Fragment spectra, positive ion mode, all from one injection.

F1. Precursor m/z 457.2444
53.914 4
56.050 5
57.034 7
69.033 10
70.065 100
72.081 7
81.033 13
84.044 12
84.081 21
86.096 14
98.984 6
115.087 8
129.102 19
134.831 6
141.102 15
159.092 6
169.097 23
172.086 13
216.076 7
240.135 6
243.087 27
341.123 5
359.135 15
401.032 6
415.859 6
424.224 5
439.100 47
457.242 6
Low-mass fragments fit 172.086 C10H10N3+, 169.097 C8H13N2O2+, 141.102 C7H13N2O+, 115.087 C5H11N2O+, 86.096 C5H12N+, 84.081 C5H10N+, 84.044 C4H6NO+, 81.033 C5H5O+, 72.081 C4H10N+, 70.065 C4H8N+, 69.033 C4H5O+, 57.034 C3H5O+. Possible markers: 84.081 (lysine or pipecolate immonium), 70.065 (proline immonium). RT 3.7 min.

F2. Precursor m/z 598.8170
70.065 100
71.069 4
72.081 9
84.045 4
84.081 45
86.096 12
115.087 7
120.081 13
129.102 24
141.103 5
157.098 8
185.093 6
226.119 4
Low-mass fragments fit 86.096 C5H12N+, 84.081 C5H10N+, 72.081 C4H10N+, 70.065 C4H8N+. Possible markers: 84.081 (lysine or pipecolate immonium), 70.065 (proline immonium). RT 3.7 min.

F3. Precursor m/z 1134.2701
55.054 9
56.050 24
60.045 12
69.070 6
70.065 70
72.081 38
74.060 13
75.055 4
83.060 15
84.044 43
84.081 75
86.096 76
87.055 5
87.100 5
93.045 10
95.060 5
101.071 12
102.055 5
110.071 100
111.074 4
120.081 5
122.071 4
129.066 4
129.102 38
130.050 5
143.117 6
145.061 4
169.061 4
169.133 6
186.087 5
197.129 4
Low-mass fragments fit 169.133 C9H17N2O+, 110.071 C5H8N3+, 101.071 C4H9N2O+, 95.060 C5H7N2+, 93.045 C5H5N2+, 86.096 C5H12N+, 84.081 C5H10N+, 84.044 C4H6NO+, 83.060 C4H7N2+, 74.060 C3H8NO+, 72.081 C4H10N+, 70.065 C4H8N+, 69.070 C5H9+, 60.045 C2H6NO+, 56.050 C3H6N+, 55.054 C4H7+. Possible markers: 110.071 (histidine immonium), 86.096 (leucine or isoleucine immonium), 84.081 (lysine or pipecolate immonium). RT 4.1 min.

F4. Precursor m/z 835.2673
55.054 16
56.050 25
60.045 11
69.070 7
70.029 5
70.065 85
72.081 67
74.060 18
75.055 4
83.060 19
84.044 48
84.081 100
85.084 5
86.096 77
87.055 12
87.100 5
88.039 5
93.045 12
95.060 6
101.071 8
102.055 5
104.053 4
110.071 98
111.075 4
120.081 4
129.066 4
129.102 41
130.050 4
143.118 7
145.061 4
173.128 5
Low-mass fragments fit 143.118 C7H15N2O+, 110.071 C5H8N3+, 101.071 C4H9N2O+, 95.060 C5H7N2+, 93.045 C5H5N2+, 87.055 C3H7N2O+, 86.096 C5H12N+, 84.081 C5H10N+, 84.044 C4H6NO+, 83.060 C4H7N2+, 74.060 C3H8NO+, 72.081 C4H10N+, 70.065 C4H8N+, 69.070 C5H9+, 60.045 C2H6NO+, 56.050 C3H6N+, 55.054 C4H7+. Possible markers: 110.071 (histidine immonium), 86.096 (leucine or isoleucine immonium), 84.081 (lysine or pipecolate immonium). RT 4.1 min.

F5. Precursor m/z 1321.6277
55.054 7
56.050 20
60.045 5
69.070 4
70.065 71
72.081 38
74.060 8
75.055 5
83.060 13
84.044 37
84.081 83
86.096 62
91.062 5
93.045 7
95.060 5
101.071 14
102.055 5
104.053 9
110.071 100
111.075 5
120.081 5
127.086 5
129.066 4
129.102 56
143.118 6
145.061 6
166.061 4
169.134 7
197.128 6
Low-mass fragments fit 169.134 C9H17N2O+, 145.061 C5H9N2O3+, 143.118 C7H15N2O+, 110.071 C5H8N3+, 101.071 C4H9N2O+, 93.045 C5H5N2+, 86.096 C5H12N+, 84.081 C5H10N+, 84.044 C4H6NO+, 83.060 C4H7N2+, 75.055 C2H7N2O+, 74.060 C3H8NO+, 72.081 C4H10N+, 70.065 C4H8N+, 60.045 C2H6NO+, 56.050 C3H6N+, 55.054 C4H7+. Possible markers: 110.071 (histidine immonium), 86.096 (leucine or isoleucine immonium), 84.081 (lysine or pipecolate immonium). RT 4.2 min.

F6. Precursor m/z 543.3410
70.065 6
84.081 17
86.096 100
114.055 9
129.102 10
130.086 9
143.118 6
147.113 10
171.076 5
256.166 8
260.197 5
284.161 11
Low-mass fragments fit 147.113 C6H15N2O2+, 143.118 C7H15N2O+, 130.086 C6H12NO2+, 114.055 C5H8NO2+, 86.096 C5H12N+, 84.081 C5H10N+, 70.065 C4H8N+. Possible markers: 86.096 (leucine or isoleucine immonium), 84.081 (lysine or pipecolate immonium). RT 4.2 min.

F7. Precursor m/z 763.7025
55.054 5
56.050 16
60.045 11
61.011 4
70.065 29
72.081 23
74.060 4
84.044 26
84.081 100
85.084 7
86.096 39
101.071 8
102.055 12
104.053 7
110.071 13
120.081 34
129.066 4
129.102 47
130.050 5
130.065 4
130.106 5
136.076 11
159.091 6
Low-mass fragments fit 159.091 C10H11N2+, 136.076 C8H10NO+, 130.050 C5H8NO3+, 110.071 C5H8N3+, 102.055 C4H8NO2+, 101.071 C4H9N2O+, 86.096 C5H12N+, 84.081 C5H10N+, 84.044 C4H6NO+, 72.081 C4H10N+, 70.065 C4H8N+, 60.045 C2H6NO+, 56.050 C3H6N+. Possible markers: 84.081 (lysine or pipecolate immonium), 84.044 (glutamate or glutamine fragment), 70.065 (proline immonium). RT 4.4 min.

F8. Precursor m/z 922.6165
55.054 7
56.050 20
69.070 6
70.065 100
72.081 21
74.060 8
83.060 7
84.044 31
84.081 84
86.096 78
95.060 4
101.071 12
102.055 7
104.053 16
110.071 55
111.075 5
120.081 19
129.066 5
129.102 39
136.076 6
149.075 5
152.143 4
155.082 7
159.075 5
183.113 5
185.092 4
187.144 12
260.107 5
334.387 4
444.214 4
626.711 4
Low-mass fragments fit 155.082 C7H11N2O2+, 136.076 C8H10NO+, 129.066 C5H9N2O2+, 110.071 C5H8N3+, 102.055 C4H8NO2+, 101.071 C4H9N2O+, 86.096 C5H12N+, 84.081 C5H10N+, 84.044 C4H6NO+, 83.060 C4H7N2+, 74.060 C3H8NO+, 72.081 C4H10N+, 70.065 C4H8N+, 69.070 C5H9+, 56.050 C3H6N+, 55.054 C4H7+. Possible markers: 110.071 (histidine immonium), 86.096 (leucine or isoleucine immonium), 84.081 (lysine or pipecolate immonium). RT 4.5 min.

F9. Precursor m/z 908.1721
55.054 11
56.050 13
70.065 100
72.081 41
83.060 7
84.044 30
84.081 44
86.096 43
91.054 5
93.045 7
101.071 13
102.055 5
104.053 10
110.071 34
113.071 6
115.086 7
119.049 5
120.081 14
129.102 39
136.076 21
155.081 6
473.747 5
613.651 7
Low-mass fragments fit 155.081 C7H11N2O2+, 136.076 C8H10NO+, 115.086 C5H11N2O+, 113.071 C5H9N2O+, 110.071 C5H8N3+, 102.055 C4H8NO2+, 101.071 C4H9N2O+, 93.045 C5H5N2+, 91.054 C7H7+, 86.096 C5H12N+, 84.081 C5H10N+, 84.044 C4H6NO+, 83.060 C4H7N2+, 72.081 C4H10N+, 70.065 C4H8N+, 56.050 C3H6N+, 55.054 C4H7+. Possible markers: 136.076 (tyrosine immonium), 110.071 (histidine immonium), 86.096 (leucine or isoleucine immonium). RT 4.5 min.

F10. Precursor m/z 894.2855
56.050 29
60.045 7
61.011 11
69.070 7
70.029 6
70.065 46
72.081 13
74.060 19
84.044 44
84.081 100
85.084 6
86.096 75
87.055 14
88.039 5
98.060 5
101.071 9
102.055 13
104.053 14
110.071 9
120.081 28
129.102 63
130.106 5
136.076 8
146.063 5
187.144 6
Low-mass fragments fit 136.076 C8H10NO+, 110.071 C5H8N3+, 102.055 C4H8NO2+, 101.071 C4H9N2O+, 87.055 C3H7N2O+, 86.096 C5H12N+, 84.081 C5H10N+, 84.044 C4H6NO+, 74.060 C3H8NO+, 72.081 C4H10N+, 70.065 C4H8N+, 70.029 C3H4NO+, 69.070 C5H9+, 60.045 C2H6NO+, 56.050 C3H6N+. Possible markers: 86.096 (leucine or isoleucine immonium), 84.081 (lysine or pipecolate immonium), 84.044 (glutamate or glutamine fragment). RT 4.6 min.

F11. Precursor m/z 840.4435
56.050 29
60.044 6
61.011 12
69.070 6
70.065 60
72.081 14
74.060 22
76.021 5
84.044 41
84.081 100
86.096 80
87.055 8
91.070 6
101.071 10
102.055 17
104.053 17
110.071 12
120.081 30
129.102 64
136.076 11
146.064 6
Low-mass fragments fit 136.076 C8H10NO+, 110.071 C5H8N3+, 102.055 C4H8NO2+, 101.071 C4H9N2O+, 87.055 C3H7N2O+, 86.096 C5H12N+, 84.081 C5H10N+, 84.044 C4H6NO+, 74.060 C3H8NO+, 72.081 C4H10N+, 70.065 C4H8N+, 69.070 C5H9+, 60.044 C2H6NO+, 56.050 C3H6N+. Possible markers: 86.096 (leucine or isoleucine immonium), 84.081 (lysine or pipecolate immonium), 84.044 (glutamate or glutamine fragment). RT 4.6 min.

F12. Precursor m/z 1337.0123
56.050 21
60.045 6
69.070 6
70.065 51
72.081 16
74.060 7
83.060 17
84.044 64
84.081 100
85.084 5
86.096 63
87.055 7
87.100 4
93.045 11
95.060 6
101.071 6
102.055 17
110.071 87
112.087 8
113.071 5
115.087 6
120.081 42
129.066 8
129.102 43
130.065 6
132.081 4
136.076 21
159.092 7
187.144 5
Low-mass fragments fit 159.092 C10H11N2+, 136.076 C8H10NO+, 130.065 C9H8N+, 129.066 C5H9N2O2+, 115.087 C5H11N2O+, 112.087 C5H10N3+, 110.071 C5H8N3+, 102.055 C4H8NO2+, 101.071 C4H9N2O+, 95.060 C5H7N2+, 93.045 C5H5N2+, 87.055 C3H7N2O+, 86.096 C5H12N+, 84.081 C5H10N+, 84.044 C4H6NO+, 83.060 C4H7N2+, 74.060 C3H8NO+, 72.081 C4H10N+, 70.065 C4H8N+, 69.070 C5H9+, 60.045 C2H6NO+, 56.050 C3H6N+. Possible markers: 136.076 (tyrosine immonium), 110.071 (histidine immonium), 86.096 (leucine or isoleucine immonium). RT 4.8 min.

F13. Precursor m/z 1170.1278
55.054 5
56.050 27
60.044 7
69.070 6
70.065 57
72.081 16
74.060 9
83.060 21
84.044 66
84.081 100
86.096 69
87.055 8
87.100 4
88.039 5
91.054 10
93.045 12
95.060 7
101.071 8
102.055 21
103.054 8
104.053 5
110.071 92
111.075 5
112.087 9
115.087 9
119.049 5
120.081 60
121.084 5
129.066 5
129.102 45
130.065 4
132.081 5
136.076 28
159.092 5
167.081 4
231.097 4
Low-mass fragments fit 159.092 C10H11N2+, 136.076 C8H10NO+, 129.066 C5H9N2O2+, 115.087 C5H11N2O+, 112.087 C5H10N3+, 110.071 C5H8N3+, 103.054 C8H7+, 102.055 C4H8NO2+, 101.071 C4H9N2O+, 95.060 C5H7N2+, 93.045 C5H5N2+, 91.054 C7H7+, 88.039 C3H6NO2+, 87.055 C3H7N2O+, 86.096 C5H12N+, 84.081 C5H10N+, 84.044 C4H6NO+, 83.060 C4H7N2+, 74.060 C3H8NO+, 72.081 C4H10N+, 70.065 C4H8N+, 69.070 C5H9+, 60.044 C2H6NO+, 56.050 C3H6N+. Possible markers: 136.076 (tyrosine immonium), 110.071 (histidine immonium), 86.096 (leucine or isoleucine immonium). RT 4.8 min.

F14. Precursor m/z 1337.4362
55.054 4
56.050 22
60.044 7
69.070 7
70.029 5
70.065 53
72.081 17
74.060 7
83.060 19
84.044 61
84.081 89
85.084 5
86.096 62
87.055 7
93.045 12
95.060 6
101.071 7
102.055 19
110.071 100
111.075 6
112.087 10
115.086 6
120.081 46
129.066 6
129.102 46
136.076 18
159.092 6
Low-mass fragments fit 159.092 C10H11N2+, 136.076 C8H10NO+, 129.066 C5H9N2O2+, 115.086 C5H11N2O+, 112.087 C5H10N3+, 110.071 C5H8N3+, 102.055 C4H8NO2+, 101.071 C4H9N2O+, 95.060 C5H7N2+, 93.045 C5H5N2+, 87.055 C3H7N2O+, 86.096 C5H12N+, 84.081 C5H10N+, 84.044 C4H6NO+, 83.060 C4H7N2+, 74.060 C3H8NO+, 72.081 C4H10N+, 70.065 C4H8N+, 70.029 C3H4NO+, 69.070 C5H9+, 60.044 C2H6NO+, 56.050 C3H6N+. Possible markers: 136.076 (tyrosine immonium), 110.071 (histidine immonium), 86.096 (leucine or isoleucine immonium). RT 4.8 min.

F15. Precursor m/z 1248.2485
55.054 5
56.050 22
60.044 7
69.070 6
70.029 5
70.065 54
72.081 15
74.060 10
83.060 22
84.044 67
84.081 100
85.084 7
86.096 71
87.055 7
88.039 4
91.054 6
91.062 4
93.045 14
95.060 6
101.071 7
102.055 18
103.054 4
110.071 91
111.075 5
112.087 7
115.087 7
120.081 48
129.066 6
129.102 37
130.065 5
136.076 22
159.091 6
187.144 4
Low-mass fragments fit 136.076 C8H10NO+, 129.066 C5H9N2O2+, 115.087 C5H11N2O+, 112.087 C5H10N3+, 110.071 C5H8N3+, 102.055 C4H8NO2+, 101.071 C4H9N2O+, 95.060 C5H7N2+, 93.045 C5H5N2+, 91.054 C7H7+, 87.055 C3H7N2O+, 86.096 C5H12N+, 84.081 C5H10N+, 84.044 C4H6NO+, 83.060 C4H7N2+, 74.060 C3H8NO+, 72.081 C4H10N+, 70.065 C4H8N+, 70.029 C3H4NO+, 69.070 C5H9+, 60.044 C2H6NO+, 56.050 C3H6N+. Possible markers: 136.076 (tyrosine immonium), 110.071 (histidine immonium), 86.096 (leucine or isoleucine immonium). RT 4.8 min.

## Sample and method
Source: Mus musculus
Mass spectrometer: Q Exactive
Run details: extract: 70% methanol; genotype: wild type; material: liver
Dataset: BAAT knockout mouse metabolome
Keywords: Mouse, bile acid, BAAT
MassIVE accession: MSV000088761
